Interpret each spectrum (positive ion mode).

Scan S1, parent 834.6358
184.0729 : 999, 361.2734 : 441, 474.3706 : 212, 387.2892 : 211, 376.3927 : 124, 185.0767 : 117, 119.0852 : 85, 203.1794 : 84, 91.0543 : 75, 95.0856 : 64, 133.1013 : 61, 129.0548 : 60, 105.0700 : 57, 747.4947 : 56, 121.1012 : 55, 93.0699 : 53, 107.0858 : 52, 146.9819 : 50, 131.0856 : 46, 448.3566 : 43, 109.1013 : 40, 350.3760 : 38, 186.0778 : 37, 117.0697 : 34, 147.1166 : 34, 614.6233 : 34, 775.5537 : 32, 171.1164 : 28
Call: Best ion formula, uncertain: C49H89NO7P+. RT 63.4 min.
Peak assignments: m/z 91.0543 C7H7+; m/z 93.0699 C7H9+; m/z 95.0856 C7H11+; m/z 105.0700 C8H9+; m/z 107.0858 C8H11+; m/z 119.0852 C9H11+; m/z 121.1012 C9H13+; m/z 129.0548 C6H9O3+; m/z 131.0856 C10H11+; m/z 133.1013 C10H13+; m/z 184.0729 C5H15NO4P+; m/z 203.1794 C15H23+; m/z 361.2734 C23H37O3+; m/z 376.3927 C26H50N+; m/z 387.2892 C25H39O3+; m/z 474.3706 C26H53NO4P+

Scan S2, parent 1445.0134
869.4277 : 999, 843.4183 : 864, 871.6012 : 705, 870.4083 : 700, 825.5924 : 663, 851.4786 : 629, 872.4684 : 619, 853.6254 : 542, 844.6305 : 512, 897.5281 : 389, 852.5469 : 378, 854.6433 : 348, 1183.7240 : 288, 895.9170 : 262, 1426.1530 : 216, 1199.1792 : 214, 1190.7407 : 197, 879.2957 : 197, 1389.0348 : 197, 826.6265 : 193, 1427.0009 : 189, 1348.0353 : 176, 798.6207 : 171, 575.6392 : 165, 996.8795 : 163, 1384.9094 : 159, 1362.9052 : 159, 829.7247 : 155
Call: Best ion formula, uncertain: C79H146NO17P2+. What was isolated is the M+2 isotope of that ion. RT 63.9 min.

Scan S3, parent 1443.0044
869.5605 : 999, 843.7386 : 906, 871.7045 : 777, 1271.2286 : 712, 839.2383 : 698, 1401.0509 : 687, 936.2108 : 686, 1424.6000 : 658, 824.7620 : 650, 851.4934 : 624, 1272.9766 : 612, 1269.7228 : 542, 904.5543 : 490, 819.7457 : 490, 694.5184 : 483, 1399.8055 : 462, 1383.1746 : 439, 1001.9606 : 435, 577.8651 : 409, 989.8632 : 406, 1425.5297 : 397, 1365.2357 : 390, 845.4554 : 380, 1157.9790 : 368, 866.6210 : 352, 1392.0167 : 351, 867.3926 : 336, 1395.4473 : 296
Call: Best ion formula, uncertain: C79H146NO17P2+. Much of the strong signal is not assigned to this ion. RT 63.8 min.

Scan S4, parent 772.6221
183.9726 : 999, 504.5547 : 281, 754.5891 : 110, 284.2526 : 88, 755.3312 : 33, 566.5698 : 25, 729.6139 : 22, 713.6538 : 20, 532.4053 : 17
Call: Best ion formula, uncertain: C44H87NO7P+. RT 63.5 min.

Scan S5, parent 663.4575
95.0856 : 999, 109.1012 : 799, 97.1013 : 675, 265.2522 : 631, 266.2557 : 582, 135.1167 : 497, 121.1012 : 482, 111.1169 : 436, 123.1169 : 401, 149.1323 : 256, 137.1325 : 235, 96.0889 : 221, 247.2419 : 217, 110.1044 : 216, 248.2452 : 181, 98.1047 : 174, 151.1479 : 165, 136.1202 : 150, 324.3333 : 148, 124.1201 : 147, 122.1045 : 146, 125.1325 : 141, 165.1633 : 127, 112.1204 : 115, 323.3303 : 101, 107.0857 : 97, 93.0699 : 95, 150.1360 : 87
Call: Small ions: 165.1633 C12H21+, 151.1479 C11H19+, 149.1323 C11H17+, 137.1325 C10H17+, 135.1167 C10H15+, 125.1325 C9H17+, 123.1169 C9H15+, 121.1012 C9H13+, 111.1169 C8H15+, 109.1012 C8H13+, 107.0857 C8H11+, 97.1013 C7H13+, 95.0856 C7H11+, 93.0699 C7H9+. No formula scored well. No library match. RT 63.2 min.

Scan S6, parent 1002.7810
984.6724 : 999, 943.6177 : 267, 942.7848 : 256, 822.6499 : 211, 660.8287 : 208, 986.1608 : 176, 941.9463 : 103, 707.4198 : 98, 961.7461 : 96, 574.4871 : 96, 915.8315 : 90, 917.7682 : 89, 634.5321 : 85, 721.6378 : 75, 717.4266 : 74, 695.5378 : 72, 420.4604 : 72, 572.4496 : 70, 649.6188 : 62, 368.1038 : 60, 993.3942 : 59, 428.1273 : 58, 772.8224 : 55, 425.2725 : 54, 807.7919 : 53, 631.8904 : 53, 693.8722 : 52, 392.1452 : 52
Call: Best ion formula, uncertain: C56H108NO13+. This scan alone may not settle the call. RT 63.1 min.

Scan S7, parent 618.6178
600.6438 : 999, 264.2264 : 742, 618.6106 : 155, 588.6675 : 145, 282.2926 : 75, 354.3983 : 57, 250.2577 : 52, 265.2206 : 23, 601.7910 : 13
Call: The ion is C41H80NO2+. This scan alone may not settle the call. Much of the strong signal is not assigned to this ion. RT 63.8 min.

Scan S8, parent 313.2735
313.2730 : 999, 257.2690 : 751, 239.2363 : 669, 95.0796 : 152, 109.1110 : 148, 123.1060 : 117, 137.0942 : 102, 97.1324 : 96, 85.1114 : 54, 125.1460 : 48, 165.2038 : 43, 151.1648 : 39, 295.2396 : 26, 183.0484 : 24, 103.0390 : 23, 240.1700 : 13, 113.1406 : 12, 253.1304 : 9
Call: The ion is C19H37O3+. This scan alone may not settle the call. RT 64.0 min.

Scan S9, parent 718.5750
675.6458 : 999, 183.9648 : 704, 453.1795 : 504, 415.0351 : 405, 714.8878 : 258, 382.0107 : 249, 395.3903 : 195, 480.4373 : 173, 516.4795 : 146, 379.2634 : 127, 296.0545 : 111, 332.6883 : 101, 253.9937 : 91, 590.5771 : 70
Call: Best ion formula, uncertain: C40H81NO7P+. This scan alone may not settle the call. RT 63.6 min.

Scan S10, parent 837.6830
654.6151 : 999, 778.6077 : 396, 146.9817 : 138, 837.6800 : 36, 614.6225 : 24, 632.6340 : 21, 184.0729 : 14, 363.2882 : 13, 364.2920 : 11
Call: Probably SM 42:1;O2, C47H95N2O6P, as [M+Na]+. RT 63.4 min.
Peak assignments: m/z 146.9817 C2H5NaO4P+; m/z 778.6077 C44H86NNaO6P+ (C3H9N lost); m/z 837.6800 C47H95N2NaO6P+ precursor

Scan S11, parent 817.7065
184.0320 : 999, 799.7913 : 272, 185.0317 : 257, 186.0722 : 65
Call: Best ion formula, uncertain: C47H96N2O6P+. What was isolated is the M+2 isotope of that ion. RT 63.7 min.

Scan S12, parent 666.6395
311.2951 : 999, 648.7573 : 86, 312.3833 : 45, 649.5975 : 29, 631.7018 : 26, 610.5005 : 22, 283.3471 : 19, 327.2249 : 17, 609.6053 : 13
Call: Best ion formula, uncertain: C42H84NO4+. Likely class: Fatty Acyls. RT 63.7 min.
Peak assignments: m/z 311.2951 C20H39O2+
Ranked candidates for C42H84NO4 [M]+: dimethylbis[2-(octadecanoyloxy)ethyl]azanium, CCCCCCCCCCCCCCCCCC(=O)OCC[N+](C)(C)CCOC(=O)CCCCCCCCCCCCCCCCC (22%); other (78%)

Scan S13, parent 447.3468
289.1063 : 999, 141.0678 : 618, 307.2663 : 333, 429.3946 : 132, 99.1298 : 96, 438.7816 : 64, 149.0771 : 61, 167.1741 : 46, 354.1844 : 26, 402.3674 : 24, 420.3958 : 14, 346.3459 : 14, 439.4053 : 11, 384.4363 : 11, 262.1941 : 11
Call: Best ion formula, uncertain: C28H47O4+. This scan alone may not settle the call. Much of the strong signal is not assigned to this ion. RT 63.1 min.

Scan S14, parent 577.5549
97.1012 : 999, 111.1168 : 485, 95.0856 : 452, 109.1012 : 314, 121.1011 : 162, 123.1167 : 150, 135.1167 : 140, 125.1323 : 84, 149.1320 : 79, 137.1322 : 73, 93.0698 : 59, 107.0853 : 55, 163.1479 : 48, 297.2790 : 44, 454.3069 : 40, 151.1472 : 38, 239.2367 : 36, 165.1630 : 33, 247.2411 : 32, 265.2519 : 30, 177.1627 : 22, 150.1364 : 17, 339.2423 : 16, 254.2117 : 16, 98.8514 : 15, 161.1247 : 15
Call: Best ion formula, uncertain: C38H73O3+. Another ion of the same compound would help confirm this. RT 63.4 min.
Peak assignments: m/z 93.0698 C7H9+; m/z 95.0856 C7H11+; m/z 97.1012 C7H13+; m/z 107.0853 C8H11+; m/z 109.1012 C8H13+; m/z 111.1168 C8H15+; m/z 121.1011 C9H13+; m/z 123.1167 C9H15+; m/z 125.1323 C9H17+; m/z 135.1167 C10H15+; m/z 137.1322 C10H17+; m/z 149.1320 C11H17+; m/z 163.1479 C12H19+; m/z 297.2790 C19H37O2+

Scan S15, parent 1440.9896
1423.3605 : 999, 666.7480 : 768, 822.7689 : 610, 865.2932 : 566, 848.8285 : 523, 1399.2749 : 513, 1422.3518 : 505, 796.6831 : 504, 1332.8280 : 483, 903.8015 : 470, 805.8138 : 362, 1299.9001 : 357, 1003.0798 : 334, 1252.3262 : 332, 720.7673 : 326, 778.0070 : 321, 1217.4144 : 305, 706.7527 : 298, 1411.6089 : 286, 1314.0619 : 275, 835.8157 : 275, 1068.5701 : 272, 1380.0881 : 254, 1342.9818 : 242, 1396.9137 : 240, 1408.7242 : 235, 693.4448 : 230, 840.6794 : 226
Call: Best ion formula, uncertain: C79H144NO17P2+. Much of the strong signal is not assigned to this ion. RT 63.1 min.

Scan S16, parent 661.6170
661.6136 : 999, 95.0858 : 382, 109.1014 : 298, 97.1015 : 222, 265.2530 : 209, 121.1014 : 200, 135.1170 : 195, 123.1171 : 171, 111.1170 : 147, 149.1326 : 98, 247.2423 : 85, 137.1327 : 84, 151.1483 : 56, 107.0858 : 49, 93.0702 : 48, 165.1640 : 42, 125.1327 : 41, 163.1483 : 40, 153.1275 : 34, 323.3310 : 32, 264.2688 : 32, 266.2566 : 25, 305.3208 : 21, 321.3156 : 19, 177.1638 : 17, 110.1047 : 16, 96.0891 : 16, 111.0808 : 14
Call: Best ion formula, uncertain: C43H81O4+. RT 63.2 min.
Peak assignments: m/z 93.0702 C7H9+; m/z 95.0858 C7H11+; m/z 97.1015 C7H13+; m/z 107.0858 C8H11+; m/z 109.1014 C8H13+; m/z 111.1170 C8H15+; m/z 121.1014 C9H13+; m/z 123.1171 C9H15+; m/z 125.1327 C9H17+; m/z 135.1170 C10H15+; m/z 137.1327 C10H17+; m/z 149.1326 C11H17+; m/z 151.1483 C11H19+; m/z 153.1275 C10H17O+; m/z 163.1483 C12H19+; m/z 165.1640 C12H21+; m/z 177.1638 C13H21+; m/z 247.2423 C18H31+; m/z 265.2530 C18H33O+; m/z 305.3208 C22H41+; m/z 321.3156 C22H41O+; m/z 323.3310 C22H43O+; m/z 661.6136 C43H81O4+ precursor

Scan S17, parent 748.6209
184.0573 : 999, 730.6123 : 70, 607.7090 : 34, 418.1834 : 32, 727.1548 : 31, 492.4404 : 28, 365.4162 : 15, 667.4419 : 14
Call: Best ion formula, uncertain: C42H87NO7P+. RT 63.7 min.

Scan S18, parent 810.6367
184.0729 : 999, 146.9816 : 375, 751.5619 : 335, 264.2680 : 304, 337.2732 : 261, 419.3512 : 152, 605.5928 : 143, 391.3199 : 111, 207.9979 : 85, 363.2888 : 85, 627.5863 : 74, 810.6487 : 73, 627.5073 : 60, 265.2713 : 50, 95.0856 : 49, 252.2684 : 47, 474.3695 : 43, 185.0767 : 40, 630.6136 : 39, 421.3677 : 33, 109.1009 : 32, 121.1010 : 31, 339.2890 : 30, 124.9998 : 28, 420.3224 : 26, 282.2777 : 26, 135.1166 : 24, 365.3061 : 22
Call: Tentatively the lipid PE 42:2 (C47H90NO8P, [M+H-H2O]+). This scan alone may not settle the call. RT 63.5 min.
Peak assignments: m/z 95.0856 C7H11+; m/z 184.0729 C5H15NO4P+; m/z 252.2684 C17H34N+; m/z 264.2680 C18H34N+; m/z 337.2732 C21H37O3+; m/z 363.2888 C23H39O3+; m/z 391.3199 C25H43O3+; m/z 419.3512 C27H47O3+; m/z 474.3695 C26H53NO4P+; m/z 605.5928 C43H75N+•; m/z 751.5619 C44H80O7P+ (C3H9N lost)

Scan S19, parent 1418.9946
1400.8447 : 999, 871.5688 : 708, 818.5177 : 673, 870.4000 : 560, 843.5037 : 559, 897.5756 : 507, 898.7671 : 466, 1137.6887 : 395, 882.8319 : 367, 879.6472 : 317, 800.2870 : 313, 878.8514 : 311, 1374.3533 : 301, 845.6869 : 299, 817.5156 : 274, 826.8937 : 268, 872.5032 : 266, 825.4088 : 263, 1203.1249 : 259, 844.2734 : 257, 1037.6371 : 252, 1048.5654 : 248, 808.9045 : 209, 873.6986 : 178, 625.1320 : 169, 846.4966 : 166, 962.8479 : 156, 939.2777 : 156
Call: Best ion formula, uncertain: C77H144NO17P2+. What was isolated is the M+2 isotope of that ion. RT 63.7 min.

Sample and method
Species: Homo sapiens
MS platform: LTQ Orbitrap Velos
Preparation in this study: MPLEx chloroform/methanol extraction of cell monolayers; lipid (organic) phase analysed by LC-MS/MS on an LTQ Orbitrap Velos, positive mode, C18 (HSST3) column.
Run details: material: cultured lung cells, lipid extract; treatment: pandemic H1N1 influenza virus (Cal04); strain: Calu-3; method: lipidomics LC-MS/MS, positive mode, C18 column, LTQ Orbitrap Velos; extract: MPLEx chloroform/methanol, organic phase (lipids); time: 12 h
Project: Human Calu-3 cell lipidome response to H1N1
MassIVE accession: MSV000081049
